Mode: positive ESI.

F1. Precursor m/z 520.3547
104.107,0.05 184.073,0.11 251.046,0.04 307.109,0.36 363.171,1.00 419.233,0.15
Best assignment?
[M+NH4]+ of C30H47O4P; best candidate, uncertain: bis(2,4-ditert-butylphenyl) ethyl phosphate, CCOP(=O)(Oc1ccc(C(C)(C)C)cc1C(C)(C)C)Oc1ccc(C(C)(C)C)cc1C(C)(C)C. (p = 0.62). RT = 19.2 min.
Structure candidates for C30H47O4P [M+NH4]+, most likely first: bis(2,4-ditert-butylphenyl) ethyl phosphate, CCOP(=O)(Oc1ccc(C(C)(C)C)cc1C(C)(C)C)Oc1ccc(C(C)(C)C)cc1C(C)(C)C: 62% | none of these: 38%
Assigned peaks: 184.073 C5H15NO4P+ | 251.046 C12H12O4P+ | 307.109 C16H20O4P+ | 363.171 C20H28O4P+ | 419.233 C24H36O4P+

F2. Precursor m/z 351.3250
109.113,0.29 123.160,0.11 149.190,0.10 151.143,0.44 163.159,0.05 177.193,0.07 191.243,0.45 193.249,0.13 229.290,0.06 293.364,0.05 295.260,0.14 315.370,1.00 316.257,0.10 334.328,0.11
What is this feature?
Ion formula probably C23H43O2+. This scan alone may not settle the call. Some main peaks are unassigned, so the spectrum may be mixed. RT = 18.5 min

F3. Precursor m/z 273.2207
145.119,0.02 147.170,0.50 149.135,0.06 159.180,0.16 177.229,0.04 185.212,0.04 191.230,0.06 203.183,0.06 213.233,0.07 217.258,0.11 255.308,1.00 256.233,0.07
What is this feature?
The ion is C19H29O+. This scan alone may not settle the call. Some main peaks are unassigned, so the spectrum may be mixed. RT = 19.2 min

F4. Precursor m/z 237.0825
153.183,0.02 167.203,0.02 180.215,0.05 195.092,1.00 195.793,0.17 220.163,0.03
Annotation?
Likely calcium adduct ion: CaC8H21O3S+. This scan alone may not settle the call. (p = 0.91). RT = 19.5 min

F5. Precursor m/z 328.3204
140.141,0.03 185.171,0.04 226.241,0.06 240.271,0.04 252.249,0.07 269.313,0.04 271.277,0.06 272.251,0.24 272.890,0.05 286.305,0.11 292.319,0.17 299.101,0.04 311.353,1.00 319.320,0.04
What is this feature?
The ion is C20H42NO2+. Some main peaks are unassigned, so the spectrum may be mixed. RT = 19.5 min

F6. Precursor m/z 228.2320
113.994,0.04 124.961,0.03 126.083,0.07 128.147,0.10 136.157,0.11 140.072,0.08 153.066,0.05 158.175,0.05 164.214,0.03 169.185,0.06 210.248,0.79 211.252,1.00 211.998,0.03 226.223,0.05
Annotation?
Ion formula probably C14H30NO+. This scan alone may not settle the call. Some main peaks are unassigned, so the spectrum may be mixed. RT = 19.6 min

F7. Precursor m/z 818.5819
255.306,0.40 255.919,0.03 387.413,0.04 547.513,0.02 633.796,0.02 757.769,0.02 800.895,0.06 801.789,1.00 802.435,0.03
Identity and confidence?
The ion is C40H84NO15+. This scan alone may not settle the call. Some main peaks are unassigned, so the spectrum may be mixed. RT = 19.4 min

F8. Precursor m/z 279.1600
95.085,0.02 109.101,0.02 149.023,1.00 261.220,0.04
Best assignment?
[M+H]+ of C16H22O4; a weak lead is Dibutyl phthalate, CCCCOC(=O)c1ccccc1C(=O)OCCCC or something close to it. Class: Benzene and substituted derivatives. (p = 0.52). RT = 19.9 min.
Structure candidates for C16H22O4 [M+H]+, most likely first: Dibutyl phthalate, CCCCOC(=O)c1ccccc1C(=O)OCCCC: 52% | Diisobutyl phthalate, CC(C)COC(=O)c1ccccc1C(=O)OCC(C)C: 7% | MEHP, CCCCC(CC)COC(=O)c1ccccc1C(=O)O: 5% | none of these: 36%
Assigned peaks: 149.023 C8H5O3+

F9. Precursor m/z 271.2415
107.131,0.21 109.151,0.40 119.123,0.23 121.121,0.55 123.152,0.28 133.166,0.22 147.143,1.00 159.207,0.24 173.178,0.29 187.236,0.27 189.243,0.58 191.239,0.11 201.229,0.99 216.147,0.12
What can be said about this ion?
Ion formula probably C20H31+. This scan alone may not settle the call. Some main peaks are unassigned, so the spectrum may be mixed. RT = 19.9 min

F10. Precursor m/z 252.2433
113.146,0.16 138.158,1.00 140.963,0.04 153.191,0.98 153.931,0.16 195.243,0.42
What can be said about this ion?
The ion is C15H30N3+. This scan alone may not settle the call. Some main peaks are unassigned, so the spectrum may be mixed. RT = 18.9 min

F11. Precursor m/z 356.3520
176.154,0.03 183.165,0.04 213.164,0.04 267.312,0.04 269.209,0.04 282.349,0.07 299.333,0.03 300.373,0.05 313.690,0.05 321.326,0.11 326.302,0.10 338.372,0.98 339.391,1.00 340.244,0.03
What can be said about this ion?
Ion formula probably C22H46NO2+. Some main peaks are unassigned, so the spectrum may be mixed. RT = 19.6 min

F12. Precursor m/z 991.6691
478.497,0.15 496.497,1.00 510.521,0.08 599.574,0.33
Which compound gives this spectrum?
The ion is C48H101N2O14P2+. This scan alone may not settle the call. (p = 0.97). RT = 19.8 min.
Assigned peaks: 478.497 C32H64NO+ | 510.521 C33H68NO2+ | 599.574 C36H75N2O4+

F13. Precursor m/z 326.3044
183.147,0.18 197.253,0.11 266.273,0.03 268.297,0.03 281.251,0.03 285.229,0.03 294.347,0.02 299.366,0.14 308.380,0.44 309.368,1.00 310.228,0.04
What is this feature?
The ion is C20H40NO2+. Some main peaks are unassigned, so the spectrum may be mixed. RT = 20.0 min

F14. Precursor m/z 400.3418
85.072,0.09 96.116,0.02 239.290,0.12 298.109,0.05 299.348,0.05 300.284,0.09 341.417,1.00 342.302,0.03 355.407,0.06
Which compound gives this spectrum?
Ion formula probably C23H46NO4+. Some main peaks are unassigned, so the spectrum may be mixed. RT = 19.3 min

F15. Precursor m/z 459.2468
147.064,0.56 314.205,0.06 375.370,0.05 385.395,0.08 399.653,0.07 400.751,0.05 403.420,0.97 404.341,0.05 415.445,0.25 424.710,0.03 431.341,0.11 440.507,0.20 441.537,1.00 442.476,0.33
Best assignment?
Ion formula probably C21H41NaO7P+. This scan alone may not settle the call. RT = 19.8 min

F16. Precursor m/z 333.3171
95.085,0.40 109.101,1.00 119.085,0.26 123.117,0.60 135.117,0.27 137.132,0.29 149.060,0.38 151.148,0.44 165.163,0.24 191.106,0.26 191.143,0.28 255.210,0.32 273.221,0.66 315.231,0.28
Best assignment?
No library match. No confident formula. Fragments with one fitting formula: 137.132 C10H17+, 135.117 C10H15+, 123.117 C9H15+, 119.085 C9H11+, 109.101 C8H13+, 95.085 C7H11+. RT = 18.7 min

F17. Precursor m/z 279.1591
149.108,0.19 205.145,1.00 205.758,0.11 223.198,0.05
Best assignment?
The ion is C16H23O4+. This scan alone may not settle the call. RT = 18.8 min

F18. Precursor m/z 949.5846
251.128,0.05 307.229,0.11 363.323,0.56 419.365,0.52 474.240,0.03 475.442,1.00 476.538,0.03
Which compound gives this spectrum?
Ion formula probably C56H87O8P2+. This scan alone may not settle the call. (p = 0.74). RT = 19.5 min.
Structure candidates for C28H43O4P [2M+H]+, most likely first: bis(2,4-ditert-butylphenyl) hydrogen phosphate, CC(C)(C)c1ccc(OP(=O)(O)Oc2ccc(C(C)(C)C)cc2C(C)(C)C)c(C(C)(C)C)c1: 29% | bis(2,6-ditert-butylphenyl) hydrogen phosphate, CC(C)(C)c1cccc(C(C)(C)C)c1OP(=O)(O)Oc1c(C(C)(C)C)cccc1C(C)(C)C: 3% | none of these: 68%
Assigned peaks: 251.128 C14H19O4+ | 363.323 C24H43O2+

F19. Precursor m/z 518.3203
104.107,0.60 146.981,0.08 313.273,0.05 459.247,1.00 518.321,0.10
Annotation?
Probably LPC 16:0, C24H50NO7P, as [M+Na]+. (p = 0.73). RT = 19.8 min.
Assigned peaks: 104.107 C5H14NO+ | 146.981 C2H5NaO4P+ | 313.273 C19H37O3+ | 459.247 C21H41NaO7P+ loss of C3H9N | 518.321 C24H50NNaO7P+ (precursor)

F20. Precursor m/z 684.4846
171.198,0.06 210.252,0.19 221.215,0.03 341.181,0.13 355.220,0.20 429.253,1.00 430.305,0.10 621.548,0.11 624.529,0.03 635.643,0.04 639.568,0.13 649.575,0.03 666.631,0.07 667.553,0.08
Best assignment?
Reads as siloxane background ion. This scan alone may not settle the call. (p = 0.93). RT = 19.3 min

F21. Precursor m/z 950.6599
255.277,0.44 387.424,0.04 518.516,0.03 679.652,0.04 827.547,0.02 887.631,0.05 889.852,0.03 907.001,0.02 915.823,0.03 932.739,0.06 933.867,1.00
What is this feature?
Ion formula probably C46H96NO18+. This scan alone may not settle the call. Some main peaks are unassigned, so the spectrum may be mixed. RT = 19.0 min

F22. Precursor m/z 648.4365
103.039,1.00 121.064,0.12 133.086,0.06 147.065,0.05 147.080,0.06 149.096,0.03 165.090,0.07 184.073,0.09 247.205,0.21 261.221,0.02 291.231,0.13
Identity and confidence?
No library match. Ranked ion formulas (unconfirmed): C37H63NO6P+ (score 0.49, explains 100%). Fragments with one fitting formula: 103.039 C4H7O3+. RT = 18.7 min

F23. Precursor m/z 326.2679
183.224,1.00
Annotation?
Ion formula probably C19H36NO3+. This scan alone may not settle the call. Some main peaks are unassigned, so the spectrum may be mixed. RT = 19.0 min

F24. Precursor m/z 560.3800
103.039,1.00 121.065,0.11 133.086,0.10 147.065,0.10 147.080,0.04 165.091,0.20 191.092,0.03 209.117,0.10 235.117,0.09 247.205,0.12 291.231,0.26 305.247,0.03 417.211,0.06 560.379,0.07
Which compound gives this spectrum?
[M+NH4]+ of C29H50O9; a weak lead is CCCCCCCCCc1ccc(OCCOCCOCCOCCOCCOCCOCC(=O)O)cc1 or something close to it. (p = 0.50). RT = 19.5 min.
Structure candidates for C29H50O9 [M+NH4]+, most likely first: CCCCCCCCCc1ccc(OCCOCCOCCOCCOCCOCCOCC(=O)O)cc1: 20% | CCC(C)CCC(CC)c1ccc(OCCOCCOCCOCCOCCOCCOCC(=O)O)cc1: 6% | none of these: 74%
Assigned peaks: 103.039 C4H7O3+ | 121.065 C8H9O+ | 133.086 C6H13O3+ | 147.065 C6H11O4+ | 165.091 C10H13O2+ | 209.117 C12H17O3+ | 235.117 C10H19O6+ | 247.205 C17H27O+ | 291.231 C19H31O2+ | 417.211 C20H33O9+ | 560.379 C29H54NO9+ (precursor)

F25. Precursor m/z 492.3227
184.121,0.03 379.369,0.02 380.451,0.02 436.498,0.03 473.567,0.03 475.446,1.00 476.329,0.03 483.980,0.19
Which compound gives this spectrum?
Ion formula probably C28H47NO4P+. This scan alone may not settle the call. Some main peaks are unassigned, so the spectrum may be mixed. RT = 19.1 min

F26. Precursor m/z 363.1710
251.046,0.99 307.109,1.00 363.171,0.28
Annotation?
Ion C20H28O4P+, likely [M+H]+ of C20H27O4P; structure open. (p = 0.72). RT = 19.2 min.
Structure candidates for C20H27O4P [M+H]+, most likely first: bis(4-tert-butylphenyl) hydrogen phosphate, CC(C)(C)c1ccc(OP(=O)(O)Oc2ccc(C(C)(C)C)cc2)cc1: 28% | bis(2-tert-butylphenyl) hydrogen phosphate, CC(C)(C)c1ccccc1OP(=O)(O)Oc1ccccc1C(C)(C)C: 8% | none of these: 64%
Assigned peaks: 251.046 C12H12O4P+ | 307.109 C16H20O4P+ loss of C4H8 | 363.171 C20H28O4P+ (precursor)

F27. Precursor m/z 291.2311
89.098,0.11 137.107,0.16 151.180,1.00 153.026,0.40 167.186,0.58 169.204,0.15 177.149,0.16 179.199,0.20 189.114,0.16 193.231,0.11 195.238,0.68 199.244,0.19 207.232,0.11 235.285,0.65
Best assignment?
The ion is C19H31O2+. This scan alone may not settle the call. Some main peaks are unassigned, so the spectrum may be mixed. RT = 19.1 min

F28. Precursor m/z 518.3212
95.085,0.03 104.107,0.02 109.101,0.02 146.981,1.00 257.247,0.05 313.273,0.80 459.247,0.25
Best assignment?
A weak lead: LPC 16:0, C24H50NO7P, [M+Na]+. (p = 0.64). RT = 18.9 min.
Assigned peaks: 146.981 C2H5NaO4P+ | 257.247 C16H33O2+ | 313.273 C19H37O3+ | 459.247 C21H41NaO7P+ loss of C3H9N

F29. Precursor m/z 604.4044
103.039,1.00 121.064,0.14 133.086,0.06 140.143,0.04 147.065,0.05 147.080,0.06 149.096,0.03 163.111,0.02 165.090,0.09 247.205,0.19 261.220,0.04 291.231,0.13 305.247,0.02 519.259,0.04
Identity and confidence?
[M+NH4]+ of C31H54O10; best candidate, uncertain: CCCCCCCCCc1ccc(OCCOCCOCCOCCOCCOCCOCCOCC(=O)O)cc1. (p = 0.64). RT = 19.1 min.
Structure candidates for C31H54O10 [M+NH4]+, most likely first: CCCCCCCCCc1ccc(OCCOCCOCCOCCOCCOCCOCCOCC(=O)O)cc1: 64% | CCC(C)CCC(CC)c1ccc(OCCOCCOCCOCCOCCOCCOCCOCC(=O)O)cc1: 6% | none of these: 30%
Assigned peaks: 103.039 C4H7O3+ | 121.064 C8H9O+ | 133.086 C6H13O3+ | 147.065 C6H11O4+ | 147.080 C10H11O+ | 165.090 C10H13O2+ | 247.205 C17H27O+ | 291.231 C19H31O2+

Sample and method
Organism or sample type: Homo sapiens
Mass spectrometer: LTQ Orbitrap Velos
Study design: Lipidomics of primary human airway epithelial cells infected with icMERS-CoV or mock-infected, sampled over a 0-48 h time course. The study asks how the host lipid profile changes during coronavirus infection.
Sample metadata: treatment: icMERS-CoV infection; method: lipidomics LC-MS/MS positive mode, HSS T3 column, LTQ Orbitrap Velos; material: primary human airway epithelial cells; time: 12 h
Dataset: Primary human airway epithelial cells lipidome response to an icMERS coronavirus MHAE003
